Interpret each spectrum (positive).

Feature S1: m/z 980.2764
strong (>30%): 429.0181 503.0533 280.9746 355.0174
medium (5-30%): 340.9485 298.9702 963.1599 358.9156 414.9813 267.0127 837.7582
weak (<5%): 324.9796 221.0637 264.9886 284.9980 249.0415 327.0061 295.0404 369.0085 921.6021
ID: Likely formula C45H51NO22 ([M+Na]+, ion C45H51NNaO22+). A better scan would help confirm this. Confidence 0.87. RT 24.7 min.
Fragment ions: 267.0127 C11H7O8+; 280.9746 C5H6NaO12+; 324.9796 C10H6NaO11+; 355.0174 C13H9NO11+•; 414.9813 C5H12NaO20+

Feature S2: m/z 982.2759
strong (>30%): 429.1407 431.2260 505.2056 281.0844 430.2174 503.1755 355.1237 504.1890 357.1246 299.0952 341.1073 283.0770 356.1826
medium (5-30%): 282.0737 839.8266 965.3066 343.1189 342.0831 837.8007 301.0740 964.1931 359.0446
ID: Ion formula probably C43H52NO25+. A better scan would help confirm this. Confidence 0.74. RT 24.7 min.
Fragment ions: 282.0737 C13H14O7+•; 301.0740 C19H11NO3+•; 341.1073 C12H21O11+; 343.1189 C22H17NO3+•; 355.1237 C13H23O11+; 356.1826 C18H28O7+•; 359.0446 C10H15O14+; 429.1407 C22H23NO8+•; 430.2174 C31H28NO+; 431.2260 C21H35O9+; 503.1755 C22H31O13+; 505.2056 C26H33O10+

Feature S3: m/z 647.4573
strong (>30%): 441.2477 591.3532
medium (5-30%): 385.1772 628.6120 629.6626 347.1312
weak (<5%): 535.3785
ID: The ion is C42H64O3P+. A better scan would help confirm this. RT 24.8 min.

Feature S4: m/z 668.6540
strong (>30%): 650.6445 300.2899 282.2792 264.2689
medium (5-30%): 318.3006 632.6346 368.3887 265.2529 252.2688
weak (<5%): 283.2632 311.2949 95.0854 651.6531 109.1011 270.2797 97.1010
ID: Probably Cer 42:0;O3, C42H85NO4, as [M+H]+. Confidence 0.74. RT 24.8 min.
Fragment ions: 252.2688 C17H34N+; 264.2689 C18H34N+; 265.2529 C18H33O+; 282.2792 C18H36NO+; 283.2632 C18H35O2+; 300.2899 C18H38NO2+; 311.2949 C20H39O2+; 318.3006 C18H40NO3+; 368.3887 C24H50NO+; 632.6346 C42H82NO2+ loss of 2 H2O; 650.6445 C42H84NO3+ loss of H2O

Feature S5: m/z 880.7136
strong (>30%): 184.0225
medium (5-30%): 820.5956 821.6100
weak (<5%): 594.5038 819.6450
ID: Ion formula probably C52H99NO7P+. A better scan would help confirm this. RT 25.0 min.

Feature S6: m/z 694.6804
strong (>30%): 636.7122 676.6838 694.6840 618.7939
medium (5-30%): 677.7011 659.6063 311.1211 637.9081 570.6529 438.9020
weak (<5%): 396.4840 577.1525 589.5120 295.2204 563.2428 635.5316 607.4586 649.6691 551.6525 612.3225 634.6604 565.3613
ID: Likely inorganic or metal-containing ion. Confidence 0.65. RT 25.0 min.

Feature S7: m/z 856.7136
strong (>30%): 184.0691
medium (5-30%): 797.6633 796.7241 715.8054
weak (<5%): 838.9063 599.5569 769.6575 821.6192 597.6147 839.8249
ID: Ion formula probably C50H99NO7P+. RT 25.0 min.

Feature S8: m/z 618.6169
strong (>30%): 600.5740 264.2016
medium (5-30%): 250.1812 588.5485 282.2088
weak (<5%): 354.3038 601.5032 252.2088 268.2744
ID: The ion is C41H80NO2+. A better scan would help confirm this. Some main peaks are unassigned, so the spectrum may be mixed. RT 25.1 min.

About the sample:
Organism or sample type: Homo sapiens
MS platform: LTQ Velos ETD
Study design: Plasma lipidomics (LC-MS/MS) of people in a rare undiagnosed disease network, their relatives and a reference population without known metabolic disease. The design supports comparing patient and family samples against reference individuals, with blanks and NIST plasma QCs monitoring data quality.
Material: blood plasma
Clinical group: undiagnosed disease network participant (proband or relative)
Method: LC-MS/MS lipidomics positive mode
Dataset: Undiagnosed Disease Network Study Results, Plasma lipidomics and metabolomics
